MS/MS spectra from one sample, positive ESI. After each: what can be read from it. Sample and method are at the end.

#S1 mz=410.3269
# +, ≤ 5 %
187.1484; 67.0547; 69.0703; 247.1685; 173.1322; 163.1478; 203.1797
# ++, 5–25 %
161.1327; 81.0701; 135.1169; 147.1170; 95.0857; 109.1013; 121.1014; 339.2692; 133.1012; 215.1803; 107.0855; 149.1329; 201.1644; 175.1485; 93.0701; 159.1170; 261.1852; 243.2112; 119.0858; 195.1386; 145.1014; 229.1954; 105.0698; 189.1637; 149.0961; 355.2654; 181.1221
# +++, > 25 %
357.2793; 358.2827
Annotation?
Tentatively Hyodeoxycholic acid, CC(CCC(=O)O)C1CCC2C3CC(O)C4CC(O)CCC4(C)C3CCC12C or a related isomer (C24H40O4, [M+NH4]+). Class: Steroids and steroid derivatives. (p = 0.66). Eluted at 4.7 min.
Fragment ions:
67.0547 C5H7+
69.0703 C5H9+
81.0701 C6H9+
93.0701 C7H9+
95.0857 C7H11+
105.0698 C8H9+
107.0855 C8H11+
109.1013 C8H13+
119.0858 C9H11+
121.1014 C9H13+
133.1012 C10H13+
135.1169 C10H15+
145.1014 C11H13+
147.1170 C11H15+
149.0961 C10H13O+
149.1329 C11H17+
159.1170 C12H15+
161.1327 C12H17+
163.1478 C12H19+
173.1322 C13H17+
175.1485 C13H19+
181.1221 C11H17O2+
187.1484 C14H19+
189.1637 C14H21+
195.1386 C12H19O2+
201.1644 C15H21+
203.1797 C15H23+
215.1803 C16H23+
339.2692 C24H35O+ loss of H9NO3
357.2793 C24H37O2+ loss of 2 H2O + NH3

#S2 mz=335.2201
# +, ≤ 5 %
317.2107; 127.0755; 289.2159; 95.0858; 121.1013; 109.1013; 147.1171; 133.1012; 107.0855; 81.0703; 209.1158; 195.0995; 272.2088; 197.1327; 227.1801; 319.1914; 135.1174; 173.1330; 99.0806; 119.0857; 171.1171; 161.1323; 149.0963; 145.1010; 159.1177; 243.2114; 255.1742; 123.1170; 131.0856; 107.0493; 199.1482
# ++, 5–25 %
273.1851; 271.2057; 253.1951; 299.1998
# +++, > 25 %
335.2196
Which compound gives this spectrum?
Likely formula C18H32O4 ([M+Na]+, ion C18H32NaO4+). This ion alone may not settle the call. (p = 0.91). Eluted at 4.9 min.
Fragment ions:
81.0703 C6H9+
95.0858 C7H11+
99.0806 C6H11O+
107.0493 C7H7O+
107.0855 C8H11+
109.1013 C8H13+
119.0857 C9H11+
121.1013 C9H13+
123.1170 C9H15+
127.0755 C7H11O2+
131.0856 C10H11+
133.1012 C10H13+
135.1174 C10H15+
145.1010 C11H13+
147.1171 C11H15+
149.0963 C10H13O+
159.1177 C12H15+
161.1323 C12H17+
171.1171 C13H15+
173.1330 C13H17+
195.0995 C9H16NaO3+
197.1327 C15H17+
199.1482 C15H19+
209.1158 C10H18NaO3+
227.1801 C17H23+
243.2114 C18H27+ loss of H5NaO4
289.2159 C17H30NaO2+ loss of CH2O2
317.2107 C18H30NaO3+ loss of H2O
335.2196 C18H32NaO4+ (precursor)

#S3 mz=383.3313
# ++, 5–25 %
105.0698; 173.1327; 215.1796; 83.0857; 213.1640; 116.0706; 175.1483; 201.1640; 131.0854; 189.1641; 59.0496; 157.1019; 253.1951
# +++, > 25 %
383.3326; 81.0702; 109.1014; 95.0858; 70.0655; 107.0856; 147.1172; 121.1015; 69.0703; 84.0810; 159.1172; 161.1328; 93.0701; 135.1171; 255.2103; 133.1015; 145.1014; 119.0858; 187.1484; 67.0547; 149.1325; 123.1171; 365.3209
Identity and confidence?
Precursor loses H2O to 365.3209. Small ions: 173.1327 C13H17+, 161.1328 C12H17+, 159.1172 C12H15+, 157.1019 C12H13+, 149.1325 C11H17+, 147.1172 C11H15+, 145.1014 C11H13+, 135.1171 C10H15+, 133.1015 C10H13+, 131.0854 C10H11+, 123.1171 C9H15+, 121.1015 C9H13+, 119.0858 C9H11+, 116.0706 C5H10NO2+, 109.1014 C8H13+, 107.0856 C8H11+, 105.0698 C8H9+, 95.0858 C7H11+, 93.0701 C7H9+, 84.0810 C5H10N+, 83.0857 C6H11+, 81.0702 C6H9+, 70.0655 C4H8N+, 69.0703 C5H9+, 67.0547 C5H7+, 59.0496 C3H7O+. Eluted at 4.9 min.

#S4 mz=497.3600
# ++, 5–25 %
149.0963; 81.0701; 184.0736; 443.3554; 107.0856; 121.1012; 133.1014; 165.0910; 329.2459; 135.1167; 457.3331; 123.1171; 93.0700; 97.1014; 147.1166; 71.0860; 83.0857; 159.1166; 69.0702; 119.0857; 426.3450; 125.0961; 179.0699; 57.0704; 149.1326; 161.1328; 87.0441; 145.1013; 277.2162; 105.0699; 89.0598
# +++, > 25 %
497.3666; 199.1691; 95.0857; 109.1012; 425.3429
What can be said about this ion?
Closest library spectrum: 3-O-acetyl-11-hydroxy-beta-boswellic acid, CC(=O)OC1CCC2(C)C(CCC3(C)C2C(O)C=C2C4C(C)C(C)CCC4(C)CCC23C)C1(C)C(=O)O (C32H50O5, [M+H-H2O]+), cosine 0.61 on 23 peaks; too weak to name it. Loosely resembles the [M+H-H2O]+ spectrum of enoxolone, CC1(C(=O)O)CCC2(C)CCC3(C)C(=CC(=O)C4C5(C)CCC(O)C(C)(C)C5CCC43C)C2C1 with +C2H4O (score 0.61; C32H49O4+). Ranked ion formulas (unconfirmed): C32H49O4+ 0.25; C30H50NaO4+ 0.17. Small ions: 161.1328 C12H17+, 159.1166 C12H15+, 149.1326 C11H17+, 147.1166 C11H15+, 145.1013 C11H13+, 135.1167 C10H15+, 133.1014 C10H13+, 123.1171 C9H15+, 121.1012 C9H13+, 119.0857 C9H11+, 109.1012 C8H13+, 107.0856 C8H11+, 105.0699 C8H9+, 97.1014 C7H13+, 95.0857 C7H11+, 93.0700 C7H9+, 89.0598 C4H9O2+, 87.0441 C4H7O2+, 83.0857 C6H11+, 81.0701 C6H9+, 71.0860 C5H11+, 69.0702 C5H9+, 57.0704 C4H9+. Eluted at 5.1 min.

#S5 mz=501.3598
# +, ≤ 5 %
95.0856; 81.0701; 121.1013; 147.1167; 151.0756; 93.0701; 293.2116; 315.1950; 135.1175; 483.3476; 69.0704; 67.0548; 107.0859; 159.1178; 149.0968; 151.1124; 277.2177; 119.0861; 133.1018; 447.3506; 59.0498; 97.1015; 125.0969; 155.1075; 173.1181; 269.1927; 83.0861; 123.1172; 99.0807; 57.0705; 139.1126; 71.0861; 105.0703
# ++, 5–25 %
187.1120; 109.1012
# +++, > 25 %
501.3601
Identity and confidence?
Tentative composition C31H49O5+. This scan alone may not settle the call. (p = 0.79). Eluted at 5.1 min.
Fragment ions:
57.0705 C4H9+
59.0498 C3H7O+
67.0548 C5H7+
69.0704 C5H9+
71.0861 C5H11+
81.0701 C6H9+
83.0861 C6H11+
93.0701 C7H9+
95.0856 C7H11+
97.1015 C7H13+
99.0807 C6H11O+
105.0703 C8H9+
107.0859 C8H11+
109.1012 C8H13+
119.0861 C9H11+
121.1013 C9H13+
123.1172 C9H15+
125.0969 C8H13O+
133.1018 C10H13+
135.1175 C10H15+
139.1126 C9H15O+
147.1167 C11H15+
149.0968 C10H13O+
151.0756 C9H11O2+
151.1124 C10H15O+
155.1075 C9H15O2+
159.1178 C12H15+
173.1181 C9H17O3+
187.1120 C13H15O+
277.2177 C18H29O2+
293.2116 C18H29O3+
315.1950 C20H27O3+
483.3476 C31H47O4+ loss of H2O
501.3601 C31H49O5+ (precursor)

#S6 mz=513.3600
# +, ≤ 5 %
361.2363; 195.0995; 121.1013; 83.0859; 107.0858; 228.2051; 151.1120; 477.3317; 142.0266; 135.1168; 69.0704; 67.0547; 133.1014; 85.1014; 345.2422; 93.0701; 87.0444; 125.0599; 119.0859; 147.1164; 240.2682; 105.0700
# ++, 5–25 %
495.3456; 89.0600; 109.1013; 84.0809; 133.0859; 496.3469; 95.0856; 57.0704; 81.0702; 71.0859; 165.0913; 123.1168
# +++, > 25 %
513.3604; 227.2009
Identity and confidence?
Small ions: 147.1164 C11H15+, 135.1168 C10H15+, 133.1014 C10H13+, 123.1168 C9H15+, 121.1013 C9H13+, 119.0859 C9H11+, 109.1013 C8H13+, 107.0858 C8H11+, 105.0700 C8H9+, 95.0856 C7H11+, 93.0701 C7H9+, 89.0600 C4H9O2+, 87.0444 C4H7O2+, 85.1014 C6H13+, 84.0809 C5H10N+, 83.0859 C6H11+, 81.0702 C6H9+, 71.0859 C5H11+, 69.0704 C5H9+, 67.0547 C5H7+, 57.0704 C4H9+. Eluted at 5.3 min.

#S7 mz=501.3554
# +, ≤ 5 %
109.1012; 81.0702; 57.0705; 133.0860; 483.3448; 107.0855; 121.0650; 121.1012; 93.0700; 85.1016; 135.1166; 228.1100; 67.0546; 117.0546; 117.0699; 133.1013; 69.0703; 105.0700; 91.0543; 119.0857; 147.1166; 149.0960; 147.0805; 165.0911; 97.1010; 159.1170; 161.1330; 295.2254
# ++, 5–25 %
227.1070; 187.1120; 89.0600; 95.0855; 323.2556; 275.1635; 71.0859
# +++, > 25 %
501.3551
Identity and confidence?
Likely formula C29H50O5 ([M+Na]+, ion C29H50NaO5+). (p = 0.76). Eluted at 5.3 min.
Fragment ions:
57.0705 C4H9+
67.0546 C5H7+
69.0703 C5H9+
71.0859 C5H11+
81.0702 C6H9+
85.1016 C6H13+
91.0543 C7H7+
93.0700 C7H9+
95.0855 C7H11+
97.1010 C7H13+
105.0700 C8H9+
107.0855 C8H11+
109.1012 C8H13+
117.0546 C5H9O3+
117.0699 C9H9+
119.0857 C9H11+
121.0650 C8H9O+
121.1012 C9H13+
133.1013 C10H13+
135.1166 C10H15+
147.0805 C10H11O+
147.1166 C11H15+
149.0960 C10H13O+
159.1170 C12H15+
161.1330 C12H17+
165.0911 C10H13O2+
187.1120 C13H15O+
227.1070 C15H15O2+
323.2556 C18H36NaO3+
483.3448 C29H48NaO4+ loss of H2O
501.3551 C29H50NaO5+ (precursor)

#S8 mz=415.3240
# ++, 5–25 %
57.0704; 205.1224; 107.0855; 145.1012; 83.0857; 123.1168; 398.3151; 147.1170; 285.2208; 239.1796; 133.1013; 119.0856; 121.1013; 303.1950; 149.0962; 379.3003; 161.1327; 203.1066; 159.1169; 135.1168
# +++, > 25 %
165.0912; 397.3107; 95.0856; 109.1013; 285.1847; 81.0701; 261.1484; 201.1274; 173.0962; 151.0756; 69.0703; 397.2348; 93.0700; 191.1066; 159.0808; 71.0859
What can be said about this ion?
Small ions: 161.1327 C12H17+, 159.1169 C12H15+, 147.1170 C11H15+, 145.1012 C11H13+, 135.1168 C10H15+, 133.1013 C10H13+, 123.1168 C9H15+, 121.1013 C9H13+, 119.0856 C9H11+, 109.1013 C8H13+, 107.0855 C8H11+, 95.0856 C7H11+, 93.0700 C7H9+, 83.0857 C6H11+, 81.0701 C6H9+, 71.0859 C5H11+, 69.0703 C5H9+, 57.0704 C4H9+. Eluted at 5.3 min.

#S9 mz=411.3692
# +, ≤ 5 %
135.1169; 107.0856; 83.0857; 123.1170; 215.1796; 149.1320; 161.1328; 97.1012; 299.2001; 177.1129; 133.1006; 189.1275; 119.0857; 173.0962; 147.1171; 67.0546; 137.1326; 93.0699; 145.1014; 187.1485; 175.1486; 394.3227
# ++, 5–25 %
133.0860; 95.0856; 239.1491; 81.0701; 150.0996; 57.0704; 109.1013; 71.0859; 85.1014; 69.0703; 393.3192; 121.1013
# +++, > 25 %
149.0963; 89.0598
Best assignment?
Small ions: 121.1013 C9H13+, 109.1013 C8H13+, 95.0856 C7H11+, 89.0598 C4H9O2+, 85.1014 C6H13+, 81.0701 C6H9+, 71.0859 C5H11+, 69.0703 C5H9+, 57.0704 C4H9+. Eluted at 5.4 min.

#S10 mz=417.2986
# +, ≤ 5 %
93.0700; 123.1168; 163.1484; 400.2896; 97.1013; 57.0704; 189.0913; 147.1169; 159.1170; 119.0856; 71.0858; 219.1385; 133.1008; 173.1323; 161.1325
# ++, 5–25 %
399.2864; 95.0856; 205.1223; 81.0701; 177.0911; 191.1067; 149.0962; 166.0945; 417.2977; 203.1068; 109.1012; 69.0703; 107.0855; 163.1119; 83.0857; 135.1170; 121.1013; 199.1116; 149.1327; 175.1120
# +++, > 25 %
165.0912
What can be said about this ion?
Likely formula C26H40O4 ([M+H]+, ion C26H41O4+). Class: Prenol lipids. (p = 0.85). Eluted at 5.4 min.
Fragment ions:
57.0704 C4H9+
69.0703 C5H9+
81.0701 C6H9+
83.0857 C6H11+
93.0700 C7H9+
95.0856 C7H11+
97.1013 C7H13+
107.0855 C8H11+
109.1012 C8H13+
121.1013 C9H13+
123.1168 C9H15+
135.1170 C10H15+
149.0962 C10H13O+
149.1327 C11H17+
163.1119 C11H15O+
163.1484 C12H19+
165.0912 C10H13O2+
175.1120 C12H15O+
177.0911 C11H13O2+
191.1067 C12H15O2+
199.1116 C14H15O+
203.1068 C13H15O2+
205.1223 C13H17O2+
417.2977 C26H41O4+ (precursor)
Ranked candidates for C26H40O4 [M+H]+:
8% CC(=CCCCCC(C)C(=O)O)CCCC1(C)CCc2c(C)c(O)c(C)c(C)c2O1
5% CC(=CCCC(C)CCCC1(C)CCc2c(C)c(O)c(C)c(C)c2O1)CCC(=O)O (in silico)
87% other

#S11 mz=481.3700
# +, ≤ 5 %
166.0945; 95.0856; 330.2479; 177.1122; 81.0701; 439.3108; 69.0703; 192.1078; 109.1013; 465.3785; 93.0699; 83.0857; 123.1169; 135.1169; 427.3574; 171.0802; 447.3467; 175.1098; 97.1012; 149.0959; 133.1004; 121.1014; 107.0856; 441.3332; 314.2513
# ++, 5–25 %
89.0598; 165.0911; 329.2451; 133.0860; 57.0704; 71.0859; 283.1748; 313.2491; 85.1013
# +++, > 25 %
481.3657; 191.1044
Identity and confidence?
Small ions: 135.1169 C10H15+, 123.1169 C9H15+, 121.1014 C9H13+, 109.1013 C8H13+, 107.0856 C8H11+, 97.1012 C7H13+, 95.0856 C7H11+, 93.0699 C7H9+, 89.0598 C4H9O2+, 85.1013 C6H13+, 83.0857 C6H11+, 81.0701 C6H9+, 71.0859 C5H11+, 69.0703 C5H9+, 57.0704 C4H9+. Eluted at 5.5 min.

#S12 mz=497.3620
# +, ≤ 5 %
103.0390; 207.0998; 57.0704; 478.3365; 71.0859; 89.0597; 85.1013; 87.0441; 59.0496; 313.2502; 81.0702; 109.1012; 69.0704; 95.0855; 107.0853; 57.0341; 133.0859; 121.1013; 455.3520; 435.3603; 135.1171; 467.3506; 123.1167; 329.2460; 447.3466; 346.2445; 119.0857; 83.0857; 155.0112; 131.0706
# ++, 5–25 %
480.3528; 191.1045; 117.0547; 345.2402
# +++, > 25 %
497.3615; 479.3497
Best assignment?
Likely formula C30H50O4 ([M+Na]+, ion C30H50NaO4+). This scan alone may not settle the call. (p = 0.70). Eluted at 5.5 min.
Fragment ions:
57.0341 C3H5O+
57.0704 C4H9+
59.0496 C3H7O+
69.0704 C5H9+
71.0859 C5H11+
81.0702 C6H9+
85.1013 C6H13+
87.0441 C4H7O2+
95.0855 C7H11+
103.0390 C4H7O3+
107.0853 C8H11+
109.1012 C8H13+
117.0547 C5H9O3+
121.1013 C9H13+
123.1167 C9H15+
135.1171 C10H15+
191.1045 C10H16NaO2+
207.0998 C10H16NaO3+
313.2502 C20H34NaO+
345.2402 C20H34NaO3+
435.3603 C29H48NaO+ loss of CH2O3
467.3506 C29H48NaO3+ loss of CH2O
479.3497 C30H48NaO3+ loss of H2O
497.3615 C30H50NaO4+ (precursor)
Ranked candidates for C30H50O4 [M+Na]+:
12% CC(C)=CCCC(C)=CC(O)CC(C)=CCCC1(C)C(CCCO)C(=C(C)C=O)CCC1(C)O
6% Isoiridogermanal, CC(C)=CCCC(C)=CCC(O)C(C)=CCCC1(C)C(CCCO)C(=C(C)C=O)CCC1(C)O
82% other

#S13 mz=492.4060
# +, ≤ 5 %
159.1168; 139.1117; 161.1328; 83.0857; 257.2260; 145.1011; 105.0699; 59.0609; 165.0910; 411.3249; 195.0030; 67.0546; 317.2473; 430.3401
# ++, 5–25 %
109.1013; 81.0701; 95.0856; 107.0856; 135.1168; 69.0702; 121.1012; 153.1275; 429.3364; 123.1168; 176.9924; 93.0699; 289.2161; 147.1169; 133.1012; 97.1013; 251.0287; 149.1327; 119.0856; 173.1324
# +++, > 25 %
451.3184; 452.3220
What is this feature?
Likely formula C30H50O4 ([M+NH4]+, ion C30H54NO4+). Some main peaks are unassigned, so the spectrum may be mixed. Eluted at 5.6 min.

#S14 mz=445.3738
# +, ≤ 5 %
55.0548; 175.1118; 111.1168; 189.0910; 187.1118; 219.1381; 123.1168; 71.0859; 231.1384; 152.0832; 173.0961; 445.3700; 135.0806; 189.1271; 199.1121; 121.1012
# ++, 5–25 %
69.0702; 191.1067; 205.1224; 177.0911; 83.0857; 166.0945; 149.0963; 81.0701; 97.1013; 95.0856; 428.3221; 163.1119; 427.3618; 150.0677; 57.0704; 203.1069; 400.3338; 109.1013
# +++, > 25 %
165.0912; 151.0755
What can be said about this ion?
Small ions: 109.1013 C8H13+, 97.1013 C7H13+, 95.0856 C7H11+, 83.0857 C6H11+, 81.0701 C6H9+, 69.0702 C5H9+, 57.0704 C4H9+. Eluted at 5.7 min.

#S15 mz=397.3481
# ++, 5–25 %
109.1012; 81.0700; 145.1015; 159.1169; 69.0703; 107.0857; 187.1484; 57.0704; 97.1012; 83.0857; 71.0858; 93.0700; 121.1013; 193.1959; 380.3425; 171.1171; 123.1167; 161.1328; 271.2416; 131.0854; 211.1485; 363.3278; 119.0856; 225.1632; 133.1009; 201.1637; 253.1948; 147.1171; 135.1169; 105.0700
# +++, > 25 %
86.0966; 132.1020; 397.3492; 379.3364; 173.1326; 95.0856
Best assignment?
Precursor loses H2O to 379.3364. Small ions: 173.1326 C13H17+, 171.1171 C13H15+, 161.1328 C12H17+, 159.1169 C12H15+, 147.1171 C11H15+, 145.1015 C11H13+, 135.1169 C10H15+, 133.1009 C10H13+, 131.0854 C10H11+, 123.1167 C9H15+, 121.1013 C9H13+, 119.0856 C9H11+, 109.1012 C8H13+, 107.0857 C8H11+, 105.0700 C8H9+, 97.1012 C7H13+, 95.0856 C7H11+, 93.0700 C7H9+, 86.0966 C5H12N+, 83.0857 C6H11+, 81.0700 C6H9+, 71.0858 C5H11+, 69.0703 C5H9+, 57.0704 C4H9+. Eluted at 5.7 min.

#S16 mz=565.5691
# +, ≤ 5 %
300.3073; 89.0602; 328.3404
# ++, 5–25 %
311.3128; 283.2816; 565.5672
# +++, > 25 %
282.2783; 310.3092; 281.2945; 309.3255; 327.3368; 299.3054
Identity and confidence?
[M+H]+ of C36H72N2O2; probably N-[2-(hexadecanoylamino)ethyl]octadecanamide, CCCCCCCCCCCCCCCCCC(=O)NCCNC(=O)CCCCCCCCCCCCCCC or a near isomer. Class: Fatty Acyls. (p = 0.73). Eluted at 5.8 min.
Fragment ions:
281.2945 C18H37N2+
282.2783 C18H36NO+
299.3054 C18H39N2O+
309.3255 C20H41N2+
310.3092 C20H40NO+
327.3368 C20H43N2O+
565.5672 C36H73N2O2+ (precursor)
Ranked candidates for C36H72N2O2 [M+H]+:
73% N-[2-(hexadecanoylamino)ethyl]octadecanamide, CCCCCCCCCCCCCCCCCC(=O)NCCNC(=O)CCCCCCCCCCCCCCC
27% other

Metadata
Sample origin: Rattus norvegicus
Instrument: Q Exactive
Study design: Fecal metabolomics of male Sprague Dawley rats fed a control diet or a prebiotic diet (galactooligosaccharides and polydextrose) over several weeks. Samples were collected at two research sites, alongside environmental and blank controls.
Material: feces
Dataset: ONR RatStudy
